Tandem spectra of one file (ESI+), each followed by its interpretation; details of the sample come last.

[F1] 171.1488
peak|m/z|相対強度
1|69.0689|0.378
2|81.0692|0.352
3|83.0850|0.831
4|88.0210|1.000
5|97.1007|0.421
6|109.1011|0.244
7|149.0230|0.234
Likely formula C9H18N2O ([M+H]+, ion C9H19N2O+). (p = 0.71). Eluted at 380 s.
Peak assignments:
69.0689 C5H9+
81.0692 C6H9+ (C3H10N2O lost)
83.0850 C6H11+ (C3H8N2O lost)
97.1007 C7H13+ (C2H6N2O lost)
109.1011 C8H13+ (CH6N2O lost)

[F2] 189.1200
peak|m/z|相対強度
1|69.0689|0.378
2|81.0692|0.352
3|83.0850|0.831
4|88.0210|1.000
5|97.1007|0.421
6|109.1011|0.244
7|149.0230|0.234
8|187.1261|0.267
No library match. No confident formula. Eluted at 380 s.

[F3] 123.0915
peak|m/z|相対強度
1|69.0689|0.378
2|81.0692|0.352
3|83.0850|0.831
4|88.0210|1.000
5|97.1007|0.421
The ion is C7H11N2+. (p = 0.91). Eluted at 380 s.
Peak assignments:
69.0689 C5H9+ (C2H2N2 lost)
81.0692 C6H9+ (CH2N2 lost)
83.0850 C6H11+ (CN2 lost)

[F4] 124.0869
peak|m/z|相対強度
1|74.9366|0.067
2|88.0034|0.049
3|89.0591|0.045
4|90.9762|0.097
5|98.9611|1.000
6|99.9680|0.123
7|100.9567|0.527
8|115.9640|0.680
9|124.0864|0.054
Tentative composition C6H10N3+. Much of the strong signal is not assigned to this ion. Eluted at 382 s.

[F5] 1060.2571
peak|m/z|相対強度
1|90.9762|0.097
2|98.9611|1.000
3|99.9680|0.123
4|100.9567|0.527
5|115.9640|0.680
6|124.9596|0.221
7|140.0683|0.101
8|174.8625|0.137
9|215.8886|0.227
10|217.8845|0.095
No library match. No confident formula. Eluted at 382 s.

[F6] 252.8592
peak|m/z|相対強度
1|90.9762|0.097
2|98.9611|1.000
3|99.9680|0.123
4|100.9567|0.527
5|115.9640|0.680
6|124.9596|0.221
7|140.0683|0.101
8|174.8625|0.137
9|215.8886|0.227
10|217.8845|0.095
Reads as inorganic or metal-containing ion. (p = 0.65). Eluted at 382 s.

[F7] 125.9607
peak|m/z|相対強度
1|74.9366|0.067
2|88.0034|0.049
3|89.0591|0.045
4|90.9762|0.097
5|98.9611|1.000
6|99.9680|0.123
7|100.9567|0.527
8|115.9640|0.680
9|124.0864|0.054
Reads as inorganic or metal-containing ion. (p = 0.65). Eluted at 382 s.

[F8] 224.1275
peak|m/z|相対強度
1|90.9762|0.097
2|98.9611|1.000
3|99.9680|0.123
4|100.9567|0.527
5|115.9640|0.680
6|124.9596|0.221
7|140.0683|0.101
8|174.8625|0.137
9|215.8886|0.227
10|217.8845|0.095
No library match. No confident formula. Eluted at 383 s.

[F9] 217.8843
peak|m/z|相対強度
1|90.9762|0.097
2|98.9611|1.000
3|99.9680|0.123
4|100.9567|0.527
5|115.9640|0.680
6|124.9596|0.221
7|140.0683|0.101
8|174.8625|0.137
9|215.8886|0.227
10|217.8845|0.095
Reads as inorganic or metal-containing ion. (p = 0.65). Eluted at 383 s.

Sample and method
MS platform: SYNAPT G2-Si
Sample: run type: blank; method: SYNAPT G2-Si, ion mobility LC-MS
Title: Evaluation of Ion Mobility Spectrometry for Improving Constitutional Assignment in Natural Products Mixtures
